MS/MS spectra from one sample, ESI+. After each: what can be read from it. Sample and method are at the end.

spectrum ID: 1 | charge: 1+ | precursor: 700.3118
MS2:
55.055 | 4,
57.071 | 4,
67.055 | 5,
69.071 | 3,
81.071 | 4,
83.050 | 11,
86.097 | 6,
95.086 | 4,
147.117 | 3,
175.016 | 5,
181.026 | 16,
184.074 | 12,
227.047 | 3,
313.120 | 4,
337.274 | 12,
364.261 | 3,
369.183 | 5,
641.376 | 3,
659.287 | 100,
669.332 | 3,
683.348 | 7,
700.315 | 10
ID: By mass alone: 86.097 C5H12N+, 83.050 C5H7O+. Eluted at 3.3 min.

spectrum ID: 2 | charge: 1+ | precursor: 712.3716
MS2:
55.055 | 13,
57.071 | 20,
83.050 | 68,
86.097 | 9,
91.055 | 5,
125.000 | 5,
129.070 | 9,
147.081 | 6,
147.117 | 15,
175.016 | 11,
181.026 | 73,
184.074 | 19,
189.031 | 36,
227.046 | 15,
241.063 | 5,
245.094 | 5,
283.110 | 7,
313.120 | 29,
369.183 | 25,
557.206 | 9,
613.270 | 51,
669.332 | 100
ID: By mass alone: 147.117 C11H15+, 129.070 C10H9+, 91.055 C7H7+, 86.097 C5H12N+, 83.050 C5H7O+, 57.071 C4H9+, 55.055 C4H7+. Eluted at 3.4 min.

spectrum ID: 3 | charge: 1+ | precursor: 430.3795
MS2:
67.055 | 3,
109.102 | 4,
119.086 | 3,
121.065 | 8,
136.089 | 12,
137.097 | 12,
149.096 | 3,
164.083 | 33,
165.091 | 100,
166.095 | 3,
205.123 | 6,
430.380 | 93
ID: Formula candidates: C25H53NO2P+ (score 0.10, explains 89%). By mass alone: 137.097 C9H13O+, 121.065 C8H9O+. Eluted at 4.1 min.

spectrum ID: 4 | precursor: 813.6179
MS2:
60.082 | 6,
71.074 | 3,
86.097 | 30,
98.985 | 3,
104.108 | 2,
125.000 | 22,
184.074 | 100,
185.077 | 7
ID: By mass alone: 86.097 C5H12N+, 60.082 C3H10N+. Eluted at 4.4 min.

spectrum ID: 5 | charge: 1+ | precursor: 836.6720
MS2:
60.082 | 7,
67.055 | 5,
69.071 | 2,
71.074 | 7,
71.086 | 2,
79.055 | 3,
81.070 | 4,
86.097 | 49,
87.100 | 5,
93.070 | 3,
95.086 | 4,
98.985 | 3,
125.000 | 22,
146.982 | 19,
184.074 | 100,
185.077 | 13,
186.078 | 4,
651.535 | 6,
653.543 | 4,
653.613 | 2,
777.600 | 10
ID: Best ion formula, uncertain: C47H93N2NaO6P+. The selected precursor is its M+1 isotope peak. Eluted at 5.4 min.

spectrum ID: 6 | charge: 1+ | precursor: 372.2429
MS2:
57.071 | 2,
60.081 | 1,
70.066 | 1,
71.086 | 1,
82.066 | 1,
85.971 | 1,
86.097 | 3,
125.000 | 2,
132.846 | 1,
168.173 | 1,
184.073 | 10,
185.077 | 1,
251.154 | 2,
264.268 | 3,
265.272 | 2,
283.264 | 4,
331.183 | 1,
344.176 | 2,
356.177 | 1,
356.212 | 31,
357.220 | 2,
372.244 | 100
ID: By mass alone: 86.097 C5H12N+, 57.071 C4H9+. Eluted at 5.6 min.

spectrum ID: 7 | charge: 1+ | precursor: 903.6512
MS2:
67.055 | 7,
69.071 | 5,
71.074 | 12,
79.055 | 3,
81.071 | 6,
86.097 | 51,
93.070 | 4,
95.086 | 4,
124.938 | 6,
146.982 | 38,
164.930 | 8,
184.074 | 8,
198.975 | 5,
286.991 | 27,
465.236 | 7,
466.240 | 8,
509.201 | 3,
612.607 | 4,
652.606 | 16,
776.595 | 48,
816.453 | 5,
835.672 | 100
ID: By mass alone: 86.097 C5H12N+, 81.071 C6H9+, 69.071 C5H9+, 67.055 C5H7+. Eluted at 5.6 min.

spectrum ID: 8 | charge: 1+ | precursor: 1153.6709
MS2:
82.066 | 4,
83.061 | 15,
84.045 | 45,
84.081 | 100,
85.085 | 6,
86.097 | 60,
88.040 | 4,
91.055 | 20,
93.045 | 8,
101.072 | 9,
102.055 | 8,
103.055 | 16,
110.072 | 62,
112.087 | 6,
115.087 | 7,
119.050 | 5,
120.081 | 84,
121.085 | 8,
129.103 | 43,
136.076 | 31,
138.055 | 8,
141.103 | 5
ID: By mass alone: 120.081 C8H10N+, 115.087 C5H11N2O+, 112.087 C5H10N3+, 110.072 C5H8N3+, 103.055 C8H7+, 102.055 C4H8NO2+, 101.072 C4H9N2O+, 93.045 C5H5N2+, 91.055 C7H7+, 86.097 C5H12N+, 84.081 C5H10N+, 84.045 C4H6NO+, 83.061 C4H7N2+. Eluted at 5.8 min.

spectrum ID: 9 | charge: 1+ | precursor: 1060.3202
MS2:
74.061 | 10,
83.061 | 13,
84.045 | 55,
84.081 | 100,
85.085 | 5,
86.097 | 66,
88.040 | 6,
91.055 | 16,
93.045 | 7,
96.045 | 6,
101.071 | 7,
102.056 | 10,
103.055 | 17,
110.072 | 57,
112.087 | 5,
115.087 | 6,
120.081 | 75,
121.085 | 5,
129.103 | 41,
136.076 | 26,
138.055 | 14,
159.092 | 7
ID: By mass alone: 159.092 C10H11N2+, 120.081 C8H10N+, 115.087 C5H11N2O+, 112.087 C5H10N3+, 110.072 C5H8N3+, 103.055 C8H7+, 102.056 C4H8NO2+, 101.071 C4H9N2O+, 96.045 C5H6NO+, 93.045 C5H5N2+, 91.055 C7H7+, 88.040 C3H6NO2+, 86.097 C5H12N+, 84.081 C5H10N+, 84.045 C4H6NO+, 83.061 C4H7N2+, 74.061 C3H8NO+. Eluted at 5.8 min.

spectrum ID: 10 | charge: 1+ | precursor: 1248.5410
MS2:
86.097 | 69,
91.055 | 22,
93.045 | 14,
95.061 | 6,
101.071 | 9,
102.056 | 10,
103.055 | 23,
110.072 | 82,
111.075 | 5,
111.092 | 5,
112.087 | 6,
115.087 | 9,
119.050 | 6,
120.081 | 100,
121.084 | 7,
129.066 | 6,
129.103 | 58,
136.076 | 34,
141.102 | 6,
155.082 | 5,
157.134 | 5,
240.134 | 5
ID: By mass alone: 136.076 C8H10NO+, 129.066 C5H9N2O2+, 120.081 C8H10N+, 115.087 C5H11N2O+, 112.087 C5H10N3+, 110.072 C5H8N3+, 103.055 C8H7+, 102.056 C4H8NO2+, 101.071 C4H9N2O+, 95.061 C5H7N2+, 93.045 C5H5N2+, 91.055 C7H7+, 86.097 C5H12N+. Eluted at 5.9 min.

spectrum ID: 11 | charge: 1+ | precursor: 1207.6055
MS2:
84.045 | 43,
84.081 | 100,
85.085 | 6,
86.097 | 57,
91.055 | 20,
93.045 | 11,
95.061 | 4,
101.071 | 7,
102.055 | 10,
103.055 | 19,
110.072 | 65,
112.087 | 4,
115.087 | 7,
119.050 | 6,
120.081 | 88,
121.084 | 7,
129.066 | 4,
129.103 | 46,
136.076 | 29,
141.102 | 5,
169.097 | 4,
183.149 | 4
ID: By mass alone: 120.081 C8H10N+, 115.087 C5H11N2O+, 110.072 C5H8N3+, 103.055 C8H7+, 102.055 C4H8NO2+, 101.071 C4H9N2O+, 93.045 C5H5N2+, 91.055 C7H7+, 86.097 C5H12N+, 84.081 C5H10N+, 84.045 C4H6NO+. Eluted at 5.9 min.

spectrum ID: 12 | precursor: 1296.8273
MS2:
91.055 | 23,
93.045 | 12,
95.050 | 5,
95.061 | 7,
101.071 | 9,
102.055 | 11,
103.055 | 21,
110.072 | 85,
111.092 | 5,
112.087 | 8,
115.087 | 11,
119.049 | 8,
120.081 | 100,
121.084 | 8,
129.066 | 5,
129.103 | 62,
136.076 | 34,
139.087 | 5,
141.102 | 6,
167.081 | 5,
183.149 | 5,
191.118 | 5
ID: By mass alone: 139.087 C7H11N2O+, 129.066 C5H9N2O2+, 120.081 C8H10N+, 115.087 C5H11N2O+, 112.087 C5H10N3+, 111.092 C6H11N2+, 110.072 C5H8N3+, 103.055 C8H7+, 102.055 C4H8NO2+, 101.071 C4H9N2O+, 95.061 C5H7N2+, 93.045 C5H5N2+, 91.055 C7H7+. Eluted at 5.9 min.

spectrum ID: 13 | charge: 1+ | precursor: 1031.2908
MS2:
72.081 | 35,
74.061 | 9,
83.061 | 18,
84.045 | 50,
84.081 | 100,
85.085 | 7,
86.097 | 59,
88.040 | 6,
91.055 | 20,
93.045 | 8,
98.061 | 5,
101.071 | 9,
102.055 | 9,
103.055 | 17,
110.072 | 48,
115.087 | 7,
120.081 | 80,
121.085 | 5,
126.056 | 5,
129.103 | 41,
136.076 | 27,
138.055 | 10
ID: By mass alone: 129.103 C6H13N2O+, 120.081 C8H10N+, 115.087 C5H11N2O+, 110.072 C5H8N3+, 103.055 C8H7+, 102.055 C4H8NO2+, 101.071 C4H9N2O+, 93.045 C5H5N2+, 91.055 C7H7+, 88.040 C3H6NO2+, 86.097 C5H12N+, 84.081 C5H10N+, 84.045 C4H6NO+, 83.061 C4H7N2+, 74.061 C3H8NO+, 72.081 C4H10N+. Eluted at 5.9 min.

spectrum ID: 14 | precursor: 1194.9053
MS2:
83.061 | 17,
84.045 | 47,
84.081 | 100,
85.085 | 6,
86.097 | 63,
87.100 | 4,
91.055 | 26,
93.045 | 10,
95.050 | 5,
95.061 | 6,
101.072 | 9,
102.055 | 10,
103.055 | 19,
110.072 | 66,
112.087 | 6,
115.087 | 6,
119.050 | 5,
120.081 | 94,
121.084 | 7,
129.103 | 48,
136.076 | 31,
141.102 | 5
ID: By mass alone: 120.081 C8H10N+, 115.087 C5H11N2O+, 112.087 C5H10N3+, 110.072 C5H8N3+, 103.055 C8H7+, 102.055 C4H8NO2+, 101.072 C4H9N2O+, 95.061 C5H7N2+, 93.045 C5H5N2+, 91.055 C7H7+, 86.097 C5H12N+, 84.081 C5H10N+, 84.045 C4H6NO+, 83.061 C4H7N2+. Eluted at 5.9 min.

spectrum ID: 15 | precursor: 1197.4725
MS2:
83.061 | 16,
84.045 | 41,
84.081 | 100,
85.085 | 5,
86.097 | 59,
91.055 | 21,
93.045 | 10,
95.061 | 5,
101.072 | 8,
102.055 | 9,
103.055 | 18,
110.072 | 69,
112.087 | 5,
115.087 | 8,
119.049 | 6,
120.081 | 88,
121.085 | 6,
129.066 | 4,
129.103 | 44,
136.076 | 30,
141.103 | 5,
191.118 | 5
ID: By mass alone: 120.081 C8H10N+, 115.087 C5H11N2O+, 110.072 C5H8N3+, 103.055 C8H7+, 102.055 C4H8NO2+, 101.072 C4H9N2O+, 93.045 C5H5N2+, 91.055 C7H7+, 86.097 C5H12N+, 84.081 C5H10N+, 84.045 C4H6NO+, 83.061 C4H7N2+. Eluted at 5.9 min.

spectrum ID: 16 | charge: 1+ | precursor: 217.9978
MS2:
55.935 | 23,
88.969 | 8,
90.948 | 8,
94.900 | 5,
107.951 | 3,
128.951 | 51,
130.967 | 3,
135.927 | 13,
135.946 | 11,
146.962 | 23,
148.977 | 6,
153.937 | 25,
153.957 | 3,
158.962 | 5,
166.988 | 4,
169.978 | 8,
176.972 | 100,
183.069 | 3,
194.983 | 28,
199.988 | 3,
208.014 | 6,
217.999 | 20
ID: Reads as inorganic or metal-containing ion. Eluted at 6.0 min.

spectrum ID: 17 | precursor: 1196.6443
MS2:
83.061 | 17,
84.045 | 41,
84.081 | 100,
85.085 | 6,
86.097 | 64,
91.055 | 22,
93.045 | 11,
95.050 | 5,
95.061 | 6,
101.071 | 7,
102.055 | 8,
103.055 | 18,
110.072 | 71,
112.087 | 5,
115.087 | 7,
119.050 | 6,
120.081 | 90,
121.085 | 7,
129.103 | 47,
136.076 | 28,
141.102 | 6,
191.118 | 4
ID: By mass alone: 120.081 C8H10N+, 115.087 C5H11N2O+, 110.072 C5H8N3+, 103.055 C8H7+, 102.055 C4H8NO2+, 101.071 C4H9N2O+, 95.061 C5H7N2+, 93.045 C5H5N2+, 91.055 C7H7+, 86.097 C5H12N+, 84.081 C5H10N+, 84.045 C4H6NO+, 83.061 C4H7N2+. Eluted at 6.0 min.

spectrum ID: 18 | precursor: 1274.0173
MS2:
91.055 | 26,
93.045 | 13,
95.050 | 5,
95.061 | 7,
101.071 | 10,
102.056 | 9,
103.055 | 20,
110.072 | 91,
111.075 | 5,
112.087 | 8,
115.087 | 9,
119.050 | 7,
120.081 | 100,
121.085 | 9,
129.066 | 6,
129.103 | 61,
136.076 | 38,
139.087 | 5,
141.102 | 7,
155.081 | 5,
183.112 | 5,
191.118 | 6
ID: By mass alone: 129.066 C5H9N2O2+, 120.081 C8H10N+, 115.087 C5H11N2O+, 112.087 C5H10N3+, 110.072 C5H8N3+, 103.055 C8H7+, 102.056 C4H8NO2+, 101.071 C4H9N2O+, 95.061 C5H7N2+, 93.045 C5H5N2+, 91.055 C7H7+. Eluted at 6.0 min.

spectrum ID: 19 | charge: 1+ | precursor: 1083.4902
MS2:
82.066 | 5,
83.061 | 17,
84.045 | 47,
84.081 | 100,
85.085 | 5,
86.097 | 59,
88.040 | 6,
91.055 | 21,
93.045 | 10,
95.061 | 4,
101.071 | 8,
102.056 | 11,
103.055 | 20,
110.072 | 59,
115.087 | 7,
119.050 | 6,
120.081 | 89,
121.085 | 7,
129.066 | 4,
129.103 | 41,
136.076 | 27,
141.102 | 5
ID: By mass alone: 136.076 C8H10NO+, 129.103 C6H13N2O+, 120.081 C8H10N+, 115.087 C5H11N2O+, 110.072 C5H8N3+, 103.055 C8H7+, 102.056 C4H8NO2+, 101.071 C4H9N2O+, 93.045 C5H5N2+, 91.055 C7H7+, 88.040 C3H6NO2+, 86.097 C5H12N+, 84.081 C5H10N+, 84.045 C4H6NO+, 83.061 C4H7N2+. Eluted at 6.0 min.

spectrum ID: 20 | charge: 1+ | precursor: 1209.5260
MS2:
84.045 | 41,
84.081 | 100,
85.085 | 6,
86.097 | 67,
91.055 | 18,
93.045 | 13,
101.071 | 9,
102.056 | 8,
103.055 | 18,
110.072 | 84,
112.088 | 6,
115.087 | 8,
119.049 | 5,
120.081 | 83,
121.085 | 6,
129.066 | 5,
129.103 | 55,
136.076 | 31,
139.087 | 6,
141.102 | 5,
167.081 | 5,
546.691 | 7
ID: By mass alone: 139.087 C7H11N2O+, 120.081 C8H10N+, 115.087 C5H11N2O+, 110.072 C5H8N3+, 103.055 C8H7+, 102.056 C4H8NO2+, 101.071 C4H9N2O+, 93.045 C5H5N2+, 91.055 C7H7+, 86.097 C5H12N+, 84.081 C5H10N+, 84.045 C4H6NO+. Eluted at 6.1 min.

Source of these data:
Organism: Mus musculus
Acquired on: Q Exactive Plus
Material: plasma
Treatment: influenza A virus infection
Method: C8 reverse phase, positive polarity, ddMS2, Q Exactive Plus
Latitude and longitude as deposited: 35.19 N, 97.44 W
Health: influenza
Extract: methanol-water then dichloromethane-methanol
Data set: Influenza Lung Plasma Pos ddMS2 05082020
